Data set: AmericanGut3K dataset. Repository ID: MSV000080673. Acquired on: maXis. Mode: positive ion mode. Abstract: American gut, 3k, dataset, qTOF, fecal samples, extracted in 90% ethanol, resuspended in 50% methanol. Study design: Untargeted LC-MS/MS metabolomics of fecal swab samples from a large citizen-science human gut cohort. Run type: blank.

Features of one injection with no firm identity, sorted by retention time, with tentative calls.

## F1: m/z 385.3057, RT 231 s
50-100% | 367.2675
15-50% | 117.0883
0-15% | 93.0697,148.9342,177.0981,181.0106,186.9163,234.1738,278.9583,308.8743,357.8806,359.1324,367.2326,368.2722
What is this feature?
Fragments with one fitting formula: 93.0697 C7H9+.

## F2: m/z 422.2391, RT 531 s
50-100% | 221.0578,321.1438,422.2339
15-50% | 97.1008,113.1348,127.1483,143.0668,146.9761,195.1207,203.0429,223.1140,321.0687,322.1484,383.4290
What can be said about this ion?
Fragments with one fitting formula: 127.1483 C9H19+, 97.1008 C7H13+.

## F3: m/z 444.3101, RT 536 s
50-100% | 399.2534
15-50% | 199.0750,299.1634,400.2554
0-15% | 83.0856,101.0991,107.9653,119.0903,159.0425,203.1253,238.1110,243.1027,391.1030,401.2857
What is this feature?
Neutral losses: C2H7N to 399.2534. Fragments with one fitting formula: 83.0856 C6H11+.

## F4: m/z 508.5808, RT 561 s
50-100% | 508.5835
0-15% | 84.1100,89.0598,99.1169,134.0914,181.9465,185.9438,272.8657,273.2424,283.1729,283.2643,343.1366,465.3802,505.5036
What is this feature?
Tentative composition C35H74N+.

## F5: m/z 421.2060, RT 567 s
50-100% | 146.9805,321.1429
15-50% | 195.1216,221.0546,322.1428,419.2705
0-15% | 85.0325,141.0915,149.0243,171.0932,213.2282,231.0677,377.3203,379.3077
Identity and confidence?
Fragments with one fitting formula: 141.0915 C8H13O2+.

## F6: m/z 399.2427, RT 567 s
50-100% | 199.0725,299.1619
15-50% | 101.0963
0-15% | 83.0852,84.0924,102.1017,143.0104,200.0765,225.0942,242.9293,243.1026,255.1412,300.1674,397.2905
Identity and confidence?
Fragments with one fitting formula: 101.0963 C6H13O+, 83.0852 C6H11+.

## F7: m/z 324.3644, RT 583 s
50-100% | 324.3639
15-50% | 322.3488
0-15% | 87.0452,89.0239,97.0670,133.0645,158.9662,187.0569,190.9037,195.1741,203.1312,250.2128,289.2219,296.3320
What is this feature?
Neutral losses: C2H4 to 296.3320. Fragments with one fitting formula: 89.0239 C3H5O3+.

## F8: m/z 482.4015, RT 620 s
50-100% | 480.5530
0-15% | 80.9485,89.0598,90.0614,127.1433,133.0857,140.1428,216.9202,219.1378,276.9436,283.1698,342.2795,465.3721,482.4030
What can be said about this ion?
Fragments with one fitting formula: 140.1428 C9H18N+, 89.0598 C4H9O2+.

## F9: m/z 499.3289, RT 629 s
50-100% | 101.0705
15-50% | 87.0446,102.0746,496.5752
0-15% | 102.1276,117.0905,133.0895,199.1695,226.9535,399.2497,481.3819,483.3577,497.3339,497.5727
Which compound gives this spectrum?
Fragments with one fitting formula: 102.1276 C6H16N+, 101.0705 C4H9N2O+, 87.0446 C4H7O2+.
